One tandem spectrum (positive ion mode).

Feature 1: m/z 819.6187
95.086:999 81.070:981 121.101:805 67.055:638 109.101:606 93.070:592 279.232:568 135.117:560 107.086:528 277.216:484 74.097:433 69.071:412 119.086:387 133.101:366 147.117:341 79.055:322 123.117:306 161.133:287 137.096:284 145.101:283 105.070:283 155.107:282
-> By mass alone: 161.133 C12H17+, 155.107 C9H15O2+, 137.096 C9H13O+, 119.086 C9H11+, 109.101 C8H13+, 107.086 C8H11+, 105.070 C8H9+, 95.086 C7H11+, 93.070 C7H9+, 81.070 C6H9+, 79.055 C6H7+. tR 8.9 min.

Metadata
Source given for the study: environmental samples
MS platform: Q Exactive HF
Preparation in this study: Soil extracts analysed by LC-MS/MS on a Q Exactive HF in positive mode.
This injection: setting: forest; method: positive mode LC-MS/MS, Q Exactive HF; material: forest soil
Dataset: Tuebingen Forest Soil Meta-Metabolome
Repository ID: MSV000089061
